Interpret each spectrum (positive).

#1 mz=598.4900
89.0598:1.00
226.9519:0.61
133.0860:0.52
90.9768:0.46
158.9642:0.40
395.1836:0.28
85.1013:0.19 C6H13+
177.1126:0.15
87.0440:0.12 C4H7O2+
581.4619:0.07 C31H65O9+
299.2933:0.06 C19H39O2+
117.0910:0.04
101.0598:0.04
250.1777:0.04
447.3473:0.04
97.1013:0.03
371.2262:0.03
111.1168:0.03
90.0629:0.02
83.0856:0.02
134.0892:0.02
309.1656:0.02
[M+NH4]+ of C31H64O9; a weak lead is CCCCCCCCCCCCCCCOCCOCCOCCOCCOCCOCCOCCOCCO or something close to it. Class: Organooxygen compounds. A better scan would help confirm this. (p = 0.57). RT 11.6 min.
Chance of each structure for C31H64O9 [M+NH4]+: CCCCCCCCCCCCCCCOCCOCCOCCOCCOCCOCCOCCOCCO (0.57) | none of these (0.43)

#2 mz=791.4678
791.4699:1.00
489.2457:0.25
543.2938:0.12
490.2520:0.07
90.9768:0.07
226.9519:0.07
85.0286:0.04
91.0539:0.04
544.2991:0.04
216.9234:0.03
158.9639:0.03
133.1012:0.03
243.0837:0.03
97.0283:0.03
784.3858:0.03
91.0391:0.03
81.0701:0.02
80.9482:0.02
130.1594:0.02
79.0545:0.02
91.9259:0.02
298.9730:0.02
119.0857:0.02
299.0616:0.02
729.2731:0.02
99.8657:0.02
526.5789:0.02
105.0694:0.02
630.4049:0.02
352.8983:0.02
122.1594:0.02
Low-mass fragments fit 133.1012 C10H13+, 130.1594 C8H20N+, 119.0857 C9H11+, 105.0694 C8H9+, 91.0539 C7H7+, 91.0391 C3H7O3+, 85.0286 C4H5O2+, 81.0701 C6H9+, 79.0545 C6H7+. RT 11.5 min.

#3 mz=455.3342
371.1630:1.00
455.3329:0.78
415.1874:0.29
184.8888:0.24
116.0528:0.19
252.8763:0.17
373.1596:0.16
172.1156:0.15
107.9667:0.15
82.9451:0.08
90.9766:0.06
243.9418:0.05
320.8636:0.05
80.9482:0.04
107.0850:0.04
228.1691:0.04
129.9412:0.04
Ion formula C24H48NaO6+; adduct and structure open. This ion alone may not settle the call. Much of the strong signal is not assigned to this ion. RT 11.5 min.

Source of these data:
Source given for the study: environmental samples
Mass spectrometer: Q Exactive
Preparation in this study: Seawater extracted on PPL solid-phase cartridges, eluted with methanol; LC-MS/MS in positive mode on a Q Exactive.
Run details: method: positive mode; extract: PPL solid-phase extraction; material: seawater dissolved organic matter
Project: Marine DOM Hawaii K-Bay Survey
Tags: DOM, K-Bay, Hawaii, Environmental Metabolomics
